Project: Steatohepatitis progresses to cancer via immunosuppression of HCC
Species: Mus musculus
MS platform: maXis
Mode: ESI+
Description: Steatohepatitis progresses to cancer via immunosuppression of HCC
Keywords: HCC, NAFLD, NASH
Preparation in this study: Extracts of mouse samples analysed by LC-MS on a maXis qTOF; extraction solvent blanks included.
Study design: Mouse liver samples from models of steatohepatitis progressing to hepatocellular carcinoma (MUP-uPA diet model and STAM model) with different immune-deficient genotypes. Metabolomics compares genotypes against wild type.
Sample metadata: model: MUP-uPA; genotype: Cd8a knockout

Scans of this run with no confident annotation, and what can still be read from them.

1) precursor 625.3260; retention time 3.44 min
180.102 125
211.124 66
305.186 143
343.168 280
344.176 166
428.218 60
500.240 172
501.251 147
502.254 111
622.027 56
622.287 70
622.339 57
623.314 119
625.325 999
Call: Formula candidates: C33H45N4O8+ 0.11. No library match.

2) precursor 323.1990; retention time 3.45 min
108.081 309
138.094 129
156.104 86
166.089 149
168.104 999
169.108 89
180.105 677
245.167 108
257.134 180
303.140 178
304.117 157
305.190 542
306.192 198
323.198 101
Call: Ion formula probably C17H27N2O4+.
Peak assignments: 323.198 C17H27N2O4+ (precursor); 305.190 C17H25N2O3+ loss of H2O; 257.134 C15H17N2O2+ loss of C2H10O2; 245.167 C15H21N2O+ loss of C2H6O3; 180.105 C10H14NO2+; 168.104 C9H14NO2+; 166.089 C9H12NO2+; 156.104 C8H14NO2+; 108.081 C7H10N+

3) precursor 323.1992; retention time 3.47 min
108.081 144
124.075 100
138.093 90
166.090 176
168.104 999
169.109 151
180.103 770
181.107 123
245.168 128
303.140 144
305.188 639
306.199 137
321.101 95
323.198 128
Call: Ion formula probably C17H27N2O4+.
Peak assignments: 323.198 C17H27N2O4+ (precursor); 305.188 C17H25N2O3+ loss of H2O; 245.168 C15H21N2O+ loss of C2H6O3; 180.103 C10H14NO2+; 168.104 C9H14NO2+; 138.093 C8H12NO+; 124.075 C7H10NO+; 108.081 C7H10N+

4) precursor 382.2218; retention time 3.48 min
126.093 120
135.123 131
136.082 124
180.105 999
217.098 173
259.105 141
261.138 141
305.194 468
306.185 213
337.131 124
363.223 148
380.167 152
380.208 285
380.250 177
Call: [M+H-H2O]+ of C20H33NO7; best candidate, uncertain: candoxatrilat, COCCOCC(CC1(C(=O)NC2CCC(C(=O)O)CC2)CCCC1)C(=O)O.
Possible structures for C20H33NO7 [M+H-H2O]+ (probability): candoxatrilat, COCCOCC(CC1(C(=O)NC2CCC(C(=O)O)CC2)CCCC1)C(=O)O (0.58); other (0.42)
Peak assignments: 180.105 C10H14NO2+; 126.093 C7H12NO+

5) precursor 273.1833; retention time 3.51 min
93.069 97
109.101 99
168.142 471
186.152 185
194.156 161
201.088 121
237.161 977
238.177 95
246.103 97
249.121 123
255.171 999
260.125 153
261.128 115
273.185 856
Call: Likely formula C13H24N2O4 ([M+H]+, ion C13H25N2O4+). This scan alone may not settle the call.
Peak assignments: 273.185 C13H25N2O4+ (precursor); 255.171 C13H23N2O3+ loss of H2O; 237.161 C13H21N2O2+ loss of 2 H2O; 201.088 C8H13N2O4+ loss of C5H12; 194.156 C12H20NO+ loss of CH5NO3; 186.152 C10H20NO2+ loss of C3H5NO2; 109.101 C8H13+; 93.069 C7H9+

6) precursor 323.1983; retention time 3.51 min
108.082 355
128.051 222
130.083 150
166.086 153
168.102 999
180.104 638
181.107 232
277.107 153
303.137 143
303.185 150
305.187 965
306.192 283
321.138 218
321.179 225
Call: Losses from the precursor: H2O to 305.187. Formula candidates: C17H27N2O4+ 0.71. If right, neutral C17H26N2O4, [M+H]+. If C17H27N2O4+: peaks explained: 305.187 C17H25N2O3+, 180.104 C10H14NO2+, 168.102 C9H14NO2+, 166.086 C9H12NO2+, 128.051 C9H6N+, 108.082 C7H10N+. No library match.

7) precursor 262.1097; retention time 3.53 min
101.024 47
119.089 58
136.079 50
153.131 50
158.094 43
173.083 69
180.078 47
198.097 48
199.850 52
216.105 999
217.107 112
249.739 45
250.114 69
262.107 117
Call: Ion formula probably C14H16NO4+.
Peak assignments: 262.107 C14H16NO4+ (precursor); 216.105 C13H14NO2+ loss of CH2O2; 173.083 C8H13O4+ loss of C6H3N; 101.024 C4H5O3+

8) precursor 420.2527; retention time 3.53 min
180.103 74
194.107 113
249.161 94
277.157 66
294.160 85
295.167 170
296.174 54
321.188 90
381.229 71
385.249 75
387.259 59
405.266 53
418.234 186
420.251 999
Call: Ion formula probably C22H34N3O5+. This scan alone may not settle the call.
Possible structures for C22H33N3O5 [M+H]+ (probability): CN(Cc1ccccc1)C(=O)CC1OC(CNC(=O)NC2CCCCC2)C(O)C1O (0.19); CCCCC(CN(O)C=O)C(=O)NC(C(=O)c1ccc(NC(C)=O)cc1)C(C)(C)C (0.06); other (0.75)
Peak assignments: 420.251 C22H34N3O5+ (precursor); 295.167 C15H23N2O4+; 277.157 C15H21N2O3+; 249.161 C14H21N2O2+; 180.103 C10H14NO2+
